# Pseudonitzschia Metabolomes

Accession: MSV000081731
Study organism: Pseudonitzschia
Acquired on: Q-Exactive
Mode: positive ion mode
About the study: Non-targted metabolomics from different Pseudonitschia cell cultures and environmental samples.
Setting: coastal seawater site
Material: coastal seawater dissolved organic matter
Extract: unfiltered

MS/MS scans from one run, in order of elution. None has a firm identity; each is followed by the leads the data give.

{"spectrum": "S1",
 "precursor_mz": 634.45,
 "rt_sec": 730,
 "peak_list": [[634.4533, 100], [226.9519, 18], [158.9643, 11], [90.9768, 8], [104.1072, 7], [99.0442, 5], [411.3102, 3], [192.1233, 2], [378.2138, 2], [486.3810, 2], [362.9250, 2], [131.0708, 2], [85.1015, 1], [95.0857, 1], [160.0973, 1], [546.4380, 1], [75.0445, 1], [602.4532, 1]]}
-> By mass alone: 160.0973 C7H14NO3+, 131.0708 C6H11O3+, 104.1072 C5H14NO+, 99.0442 C5H7O2+, 95.0857 C7H11+, 85.1015 C6H13+, 75.0445 C3H7O2+. Often a marker: 104.1072 (choline); isomers are possible.

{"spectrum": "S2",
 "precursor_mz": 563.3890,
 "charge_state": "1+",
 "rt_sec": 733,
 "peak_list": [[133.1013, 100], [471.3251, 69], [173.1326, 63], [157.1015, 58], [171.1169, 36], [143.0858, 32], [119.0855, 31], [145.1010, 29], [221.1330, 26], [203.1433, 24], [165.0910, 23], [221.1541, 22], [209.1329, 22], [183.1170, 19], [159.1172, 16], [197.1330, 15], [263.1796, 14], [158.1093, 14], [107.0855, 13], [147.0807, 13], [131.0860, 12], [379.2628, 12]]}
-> By mass alone: 173.1326 C13H17+, 171.1169 C13H15+, 159.1172 C12H15+, 157.1015 C12H13+, 145.1010 C11H13+, 143.0858 C11H11+, 133.1013 C10H13+, 131.0860 C10H11+, 119.0855 C9H11+, 107.0855 C8H11+.

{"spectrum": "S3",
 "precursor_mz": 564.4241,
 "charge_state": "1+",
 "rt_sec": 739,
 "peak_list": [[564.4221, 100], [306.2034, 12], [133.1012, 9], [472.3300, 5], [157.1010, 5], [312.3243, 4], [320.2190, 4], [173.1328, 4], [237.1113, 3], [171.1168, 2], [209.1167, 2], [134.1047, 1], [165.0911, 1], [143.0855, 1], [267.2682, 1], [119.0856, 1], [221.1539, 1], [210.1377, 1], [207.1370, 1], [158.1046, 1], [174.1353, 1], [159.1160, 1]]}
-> By mass alone: 173.1328 C13H17+, 171.1168 C13H15+, 157.1010 C12H13+, 143.0855 C11H11+, 133.1012 C10H13+, 119.0856 C9H11+.

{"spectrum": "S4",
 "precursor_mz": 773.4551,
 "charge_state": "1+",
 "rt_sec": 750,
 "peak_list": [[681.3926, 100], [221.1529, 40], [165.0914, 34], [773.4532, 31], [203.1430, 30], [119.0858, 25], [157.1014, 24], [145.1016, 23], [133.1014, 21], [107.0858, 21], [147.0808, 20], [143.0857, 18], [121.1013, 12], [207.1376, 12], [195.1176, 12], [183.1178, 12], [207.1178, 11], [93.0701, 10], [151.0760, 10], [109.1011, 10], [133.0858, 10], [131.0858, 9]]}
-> By mass alone: 157.1014 C12H13+, 151.0760 C9H11O2+, 145.1016 C11H13+, 143.0857 C11H11+, 133.1014 C10H13+, 131.0858 C10H11+, 121.1013 C9H13+, 119.0858 C9H11+, 109.1011 C8H13+, 107.0858 C8H11+, 93.0701 C7H9+.

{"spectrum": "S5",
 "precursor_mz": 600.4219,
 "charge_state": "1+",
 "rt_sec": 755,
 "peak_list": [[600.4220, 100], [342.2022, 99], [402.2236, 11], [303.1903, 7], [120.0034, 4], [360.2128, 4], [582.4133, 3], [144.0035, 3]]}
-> Unknown.

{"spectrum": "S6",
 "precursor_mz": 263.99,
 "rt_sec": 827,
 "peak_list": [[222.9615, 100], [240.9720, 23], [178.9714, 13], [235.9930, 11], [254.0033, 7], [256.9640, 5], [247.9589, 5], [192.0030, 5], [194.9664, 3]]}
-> Likely inorganic or metal-containing ion.
